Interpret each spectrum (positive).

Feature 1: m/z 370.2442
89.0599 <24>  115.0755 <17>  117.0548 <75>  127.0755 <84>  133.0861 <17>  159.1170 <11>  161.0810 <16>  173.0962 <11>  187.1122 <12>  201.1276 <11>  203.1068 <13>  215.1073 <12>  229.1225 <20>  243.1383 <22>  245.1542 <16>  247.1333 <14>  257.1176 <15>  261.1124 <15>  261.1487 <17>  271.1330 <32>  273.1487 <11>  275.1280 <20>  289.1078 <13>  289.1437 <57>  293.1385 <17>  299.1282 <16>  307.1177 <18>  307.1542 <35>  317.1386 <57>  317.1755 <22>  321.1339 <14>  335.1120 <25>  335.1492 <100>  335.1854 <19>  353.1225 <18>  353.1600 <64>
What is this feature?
Composition C16H36NO8+; not identified further. This scan alone may not settle the call. Much of the strong signal is not assigned to this ion. RT = 5.4 min

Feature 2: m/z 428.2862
83.0858 <4> [C6H11+]  87.0442 <4> [C4H7O2+]  89.0599 <45> [C4H9O2+]  99.0442 <13> [C5H7O2+]  103.0391 <6> [C4H7O3+]  111.0806 <4>  115.0755 <27> [C6H11O2+]  127.0755 <5> [C7H11O2+]  129.0911 <4>  133.0861 <27> [C6H13O3+]  141.0911 <4> [C8H13O2+]  155.1068 <100> [C9H15O2+]  177.1124 <11> [C8H17O4+]  241.1224 <3>  269.1199 <3>  283.1774 <15>  287.1305 <4>  301.1464 <4>  315.1259 <4>  319.1576 <3>  329.1417 <7>  329.1780 <3>  333.1368 <5>  347.1524 <8>  347.1889 <3>  351.1479 <3>  357.1363 <3>  357.1738 <3>  365.1635 <5>  375.1473 <7>  375.1852 <5>  393.1588 <12>  393.1969 <4>  393.2538 <6>  411.1651 <5>  428.2804 <10>
What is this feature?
Likely formula C19H38O9 ([M+NH4]+, ion C19H42NO9+). Estimated probability 0.89. RT = 5.4 min

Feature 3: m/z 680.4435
81.0702 <11> [C6H9+]  85.0650 <2>  87.0443 <19> [C4H7O2+]  89.0599 <100> [C4H9O2+]  99.0806 <21> [C6H11O+]  103.0758 <3>  113.0961 <3>  131.0703 <4> [C6H11O3+]  133.0861 <70> [C6H13O3+]  143.1069 <12> [C8H15O2+]  177.1124 <15> [C8H17O4+]  187.1331 <9> [C10H19O3+]  221.1381 <2>  231.1594 <3>  239.1485 <2>  663.4124 <4>
Best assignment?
Tentatively OCCOCCOCCOCCOCCOCCOCCCCOCCOCCOCCOCCOCCOCCOCCO or a related isomer (C30H62O15, [M+NH4]+). Likely class: Organooxygen compounds. Estimated probability 0.51. RT = 5.5 min.
Possible structures for C30H62O15 [M+NH4]+ (probability): CCOCCOCCOCCOCCOCCOCCOCCOCCOCCOCCOCCOCCOCCOCCO (0.30); OCCOCCOCCOCCOCCOCCOCCCCOCCOCCOCCOCCOCCOCCOCCO (0.17); something else (0.53)

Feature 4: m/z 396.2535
105.0701 <2> [C8H9+]  119.0857 <2> [C9H11+]  145.1012 <2> [C11H13+]  157.1014 <3> [C12H13+]  158.0965 <2> [C11H12N+]  160.1119 <2> [C11H14N+]  171.1169 <2> [C13H15+]  200.1436 <3> [C14H18N+]  212.1434 <2> [C15H18N+]  214.1597 <5> [C15H20N+]  215.1672 <9> [C15H21N+•]  229.1228 <2> [C15H17O2+]  241.1229 <2> [C16H17O2+]  255.1382 <2> [C17H19O2+]  269.1177 <2> [C17H17O3+]  269.1537 <3> [C18H21O2+]  283.1331 <2> [C18H19O3+]  287.1280 <2>  287.1643 <2> [C18H23O3+]  297.1491 <4> [C19H21O3+ (C6H13N lost)]  301.1075 <2>  301.1440 <2>  315.1228 <3>  315.1594 <6>  319.1547 <2>  325.1438 <2>  333.1333 <3>  333.1704 <3>  343.1175 <3>  343.1546 <6>  361.1273 <6>  361.1654 <11>  378.2427 <12> [C25H32NO2+ (H2O lost)]  379.1381 <5>  379.1765 <7>  396.2538 <100> [precursor]
Identity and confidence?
Composition C25H34NO3+; not identified further. This scan alone may not settle the call. Estimated probability 0.98. RT = 5.5 min

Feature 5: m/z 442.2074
85.0650 <8> [C5H9O+]  87.0442 <11> [C4H7O2+]  89.0598 <27> [C4H9O2+]  95.0492 <6> [C6H7O+]  99.0442 <16> [C5H7O2+]  103.0391 <44> [C4H7O3+]  111.0806 <5> [C7H11O+]  123.0442 <12> [C7H7O2+]  127.0755 <18> [C7H11O2+]  131.0705 <7> [C6H11O3+]  133.0861 <23> [C6H13O3+]  155.0709 <15> [C8H11O3+]  155.1068 <100> [C9H15O2+]  173.0810 <14> [C8H13O4+]  187.0968 <29> [C9H15O4+]  283.1334 <7> [C18H19O3+]  287.1282 <6>  297.1529 <13>  301.1438 <8> [C18H21O4+]  315.1228 <6> [C18H19O5+]  315.1595 <8> [C19H23O4+]  329.1391 <9> [C19H21O5+]  343.1547 <14> [C20H23O5+ (CH9NO4 lost)]  347.1497 <8> [C19H23O6+ (C2H9NO3 lost)]  361.1271 <7>  361.1653 <16> [C20H25O6+ (CH7NO3 lost)]  365.1604 <7> [C19H25O7+ (C2H7NO2 lost)]  371.1493 <8> [C21H23O6+ (H9NO3 lost)]  375.1449 <7> [C20H23O7+ (CH9NO2 lost)]  379.1763 <9> [C20H27O7+ (CH5NO2 lost)]  389.1602 <19> [C21H25O7+ (2 H2O + NH3 lost)]  389.1992 <6>  393.1593 <6>  407.1309 <9>  407.1706 <25> [C21H27O8+ (H2O + NH3 lost)]  425.1878 <9>
Which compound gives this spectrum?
Likely formula C21H28O9 ([M+NH4]+, ion C21H32NO9+). Estimated probability 0.86. RT = 5.5 min

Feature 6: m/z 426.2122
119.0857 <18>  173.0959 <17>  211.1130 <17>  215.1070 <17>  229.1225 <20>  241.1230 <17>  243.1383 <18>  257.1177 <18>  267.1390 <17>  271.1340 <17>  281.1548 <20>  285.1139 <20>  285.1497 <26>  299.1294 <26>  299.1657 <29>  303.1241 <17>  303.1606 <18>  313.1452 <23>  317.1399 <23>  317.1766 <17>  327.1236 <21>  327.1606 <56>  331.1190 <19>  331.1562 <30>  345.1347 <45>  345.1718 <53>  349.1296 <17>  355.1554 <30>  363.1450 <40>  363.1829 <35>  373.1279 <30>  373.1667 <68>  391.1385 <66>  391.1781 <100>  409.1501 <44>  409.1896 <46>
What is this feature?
Likely formula C21H28O8 ([M+NH4]+, ion C21H32NO8+). RT = 5.6 min

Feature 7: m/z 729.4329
79.0545 <1>  91.0544 <3> [C7H7+]  93.0702 <2>  95.0494 <2>  105.0699 <3> [C8H9+]  107.0857 <8> [C8H11+]  108.0811 <1>  109.0647 <2>  115.0543 <2>  117.0698 <2>  120.0809 <1>  121.0650 <1>  124.1123 <63> [C8H14N+]  135.0806 <61> [C9H11O+]  135.1034 <1>  148.1122 <3> [C10H14N+]  150.1279 <28> [C10H16N+]  162.1279 <11> [C11H16N+]  163.1359 <6> [C11H17N+•]  176.1437 <4> [C12H18N+]  177.1518 <2>  216.1393 <2>  216.1752 <2>  230.1908 <7> [C16H24N+]  258.1856 <23> [C17H24NO+]  276.1961 <29> [C17H26NO2+]  497.3394 <4> [C30H45N2O4+]  693.4140 <1>  711.4236 <9> [C40H59N2O9+ (H2O lost)]  729.4327 <100> [precursor]
Identity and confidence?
Ion formula probably C40H61N2O10+. Estimated probability 0.56. RT = 5.6 min

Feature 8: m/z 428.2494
83.0494 <7> [C5H7O+]  103.0391 <6> [C4H7O3+]  117.0547 <46> [C5H9O3+]  127.0755 <100> [C7H11O2+]  141.0911 <13> [C8H13O2+]  215.1683 <10>  231.1017 <6> [C14H15O3+]  241.1230 <6>  245.1175 <5>  255.1399 <6>  259.1333 <6>  273.1147 <6>  283.1353 <7>  287.1302 <9>  301.1460 <9>  305.1410 <6>  315.1255 <8>  319.1571 <7>  329.1411 <12>  329.1780 <9>  333.1366 <11>  347.1522 <18>  347.1885 <7>  351.1474 <8>  357.1356 <7>  357.1736 <7>  361.1307 <6>  361.1688 <8>  365.1633 <13>  375.1469 <19>  375.1848 <14>  379.1414 <7>  379.1805 <6>  393.1580 <27>  393.1967 <13>  411.1635 <12>
Best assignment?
Likely formula C18H34O10 ([M+NH4]+, ion C18H38NO10+). This scan alone may not settle the call. Estimated probability 0.84. RT = 5.6 min

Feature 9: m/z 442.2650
83.0858 <4>  85.0650 <6> [C5H9O+]  87.0442 <11> [C4H7O2+]  89.0599 <28> [C4H9O2+]  95.0493 <4>  99.0442 <13> [C5H7O2+]  103.0391 <46> [C4H7O3+]  123.0442 <11> [C7H7O2+]  127.0755 <16> [C7H11O2+]  131.0705 <7> [C6H11O3+]  133.0861 <24> [C6H13O3+]  147.0653 <5> [C6H11O4+]  155.0709 <12> [C8H11O3+]  155.1068 <100> [C9H15O2+]  173.0809 <12> [C8H13O4+]  175.0966 <4> [C8H15O4+]  177.1122 <4> [C8H17O4+]  187.0968 <26> [C9H15O4+]  251.1488 <3>  279.1437 <4>  297.1538 <12> [C12H25O8+]  301.1433 <4>  315.1591 <3>  329.1381 <4>  333.1328 <3>  343.1537 <6>  347.1487 <4>  361.1270 <3>  361.1646 <7>  371.1486 <4>  375.1440 <3>  379.1752 <5>  389.1593 <10>  407.1304 <4>  407.1698 <12>  425.1889 <4>
Which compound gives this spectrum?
Likely formula C19H36O10 ([M+NH4]+, ion C19H40NO10+). Estimated probability 0.84. RT = 5.6 min

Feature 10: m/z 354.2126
87.0442 <4>  99.0442 <3>  103.0391 <3>  117.0547 <72> [C5H9O3+]  141.0912 <100> [C8H13O2+]  155.1069 <6> [C9H15O2+]  161.0811 <5> [C7H13O4+]  171.0656 <7> [C8H11O4+]  213.1279 <2>  217.1227 <2>  220.0972 <5>  223.1168 <2>  231.1382 <3>  245.1174 <2>  245.1542 <3>  248.0921 <15>  255.1384 <4>  259.1333 <3>  273.1129 <2>  273.1489 <7>  280.1183 <11>  283.1332 <2>  291.1231 <4>  291.1593 <5>  301.1439 <8>  319.1178 <5>  319.1545 <19>  337.1280 <6>  337.1652 <14>
Best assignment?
Likely formula C15H28O8 ([M+NH4]+, ion C15H32NO8+). Estimated probability 0.87. RT = 5.6 min

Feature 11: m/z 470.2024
95.0492 <21> [C6H7O+]  107.0858 <23> [C8H11+]  109.0650 <21> [C7H9O+]  119.0857 <20> [C9H11+]  173.0962 <20> [C12H13O+]  184.0738 <25> [C9H12O4+•]  215.1073 <19> [C14H15O2+]  255.1381 <20> [C17H19O2+]  269.1183 <19>  283.1331 <19>  297.1487 <20> [C19H21O3+]  311.1644 <19> [C20H23O3+]  315.1232 <22>  315.1597 <21> [C19H23O4+]  325.1435 <27> [C20H21O4+]  329.1386 <25> [C19H21O5+]  343.1542 <32> [C20H23O5+]  353.1758 <24>  357.1331 <30> [C20H21O6+]  357.1708 <23> [C21H25O5+]  361.1660 <18> [C20H25O6+]  371.1485 <38> [C21H23O6+ (CH9NO4 lost)]  371.1862 <39>  375.1418 <27>  389.1594 <69> [C21H25O7+ (CH7NO3 lost)]  389.1986 <27>  393.1533 <22>  399.1334 <23>  399.1854 <35>  403.1343 <25>  407.1689 <33>  417.1534 <68>  417.1939 <46>  435.1600 <100>  435.2111 <24>  453.1734 <45>
Which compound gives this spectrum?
Likely formula C22H28O10 ([M+NH4]+, ion C22H32NO10+). Estimated probability 0.95. RT = 5.6 min

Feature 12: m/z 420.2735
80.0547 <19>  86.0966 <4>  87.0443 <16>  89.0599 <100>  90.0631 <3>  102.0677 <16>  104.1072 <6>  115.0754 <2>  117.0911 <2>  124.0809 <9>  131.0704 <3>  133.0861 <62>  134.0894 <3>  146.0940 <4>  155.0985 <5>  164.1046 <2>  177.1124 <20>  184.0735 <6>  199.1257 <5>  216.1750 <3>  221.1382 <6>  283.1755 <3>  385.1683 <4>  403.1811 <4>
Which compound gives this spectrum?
Low-mass fragments fit 133.0861 C6H13O3+, 104.1072 C5H14NO+, 89.0599 C4H9O2+, 87.0443 C4H7O2+. Often a marker: 133.0861 (polyethylene glycol unit), 89.0599 (polyethylene glycol unit); isomers are possible. Formula: undetermined. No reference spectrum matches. RT = 5.7 min

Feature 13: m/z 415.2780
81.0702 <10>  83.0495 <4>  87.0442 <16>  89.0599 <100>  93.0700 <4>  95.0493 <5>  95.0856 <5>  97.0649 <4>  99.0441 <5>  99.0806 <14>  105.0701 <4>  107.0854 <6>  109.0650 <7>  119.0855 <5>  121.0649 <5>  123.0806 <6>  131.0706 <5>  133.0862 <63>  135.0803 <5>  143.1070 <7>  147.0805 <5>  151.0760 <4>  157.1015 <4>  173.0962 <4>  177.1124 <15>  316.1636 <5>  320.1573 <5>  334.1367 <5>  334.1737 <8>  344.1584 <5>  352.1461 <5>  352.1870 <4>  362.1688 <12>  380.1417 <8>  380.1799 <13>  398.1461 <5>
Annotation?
Low-mass fragments fit 143.1070 C8H15O2+, 133.0862 C6H13O3+, 123.0806 C8H11O+, 109.0650 C7H9O+, 107.0854 C8H11+, 99.0806 C6H11O+, 89.0599 C4H9O2+, 87.0442 C4H7O2+, 81.0702 C6H9+. Often a marker: 133.0862 (polyethylene glycol unit), 89.0599 (polyethylene glycol unit); isomers are possible. Formula: undetermined. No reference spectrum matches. RT = 5.7 min

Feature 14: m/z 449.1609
86.0966 <28> [C5H12N+]  114.0915 <92> [C6H12NO+]  128.0622 <3>  128.1071 <6> [C7H14NO+]  129.0103 <2>  129.0700 <10> [C10H9+]  143.0261 <3>  143.0858 <20> [C11H11+]  145.1337 <100> [C7H17N2O+]  147.0806 <4> [C10H11O+]  161.0962 <4>  165.0468 <13> [C10H10Cl+]  171.0209 <4> [C8H8ClO2+]  179.0621 <3>  189.0912 <13> [C12H13O2+]  363.1602 <2>  405.1711 <53> [C19H31Cl2N2O3+ (CO2 lost)]  449.1602 <14> [precursor]
What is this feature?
Ion formula probably C20H31Cl2N2O5+. Estimated probability 0.64. RT = 5.8 min

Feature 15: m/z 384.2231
87.0443 <9> [C4H7O2+]  89.0599 <8> [C4H9O2+]  101.0599 <17> [C5H9O2+]  103.0391 <100> [C4H7O3+]  113.0598 <44> [C6H9O2+]  117.0548 <26> [C5H9O3+]  121.0861 <6> [C5H13O3+]  131.0705 <9> [C6H11O3+]  133.0861 <10> [C6H13O3+]  147.0654 <14> [C6H11O4+]  159.1020 <5> [C8H15O3+]  207.1228 <11> [C9H19O5+]  229.1228 <5>  235.1176 <24> [C10H19O6+]  243.1383 <6>  253.1284 <11> [C10H21O7+]  257.1182 <4>  257.1544 <6>  271.1335 <5>  275.1289 <5>  276.1960 <10>  285.1492 <8>  289.1443 <6>  303.1238 <7>  303.1602 <13>  313.1444 <5>  321.1342 <8>  321.1709 <7>  331.1183 <5>  331.1553 <16>  348.2695 <5>  349.1288 <12>  349.1663 <22>  366.2797 <19>  367.1385 <8>  367.1773 <12>
What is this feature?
Tentatively CC(C)(C)OC(=O)COCCOCCOCCOCCOCC(=O)O or a related isomer (C16H30O9, [M+NH4]+). Estimated probability 0.50. RT = 5.8 min.
Possible structures for C16H30O9 [M+NH4]+ (probability): CC(C)(C)OC(=O)COCCOCCOCCOCCOCC(=O)O (0.16); something else (0.84)

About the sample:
Source given for the study: Ocean Environmental Samples
Instrument: Q Exactive
Method: Q Exactive
Dataset: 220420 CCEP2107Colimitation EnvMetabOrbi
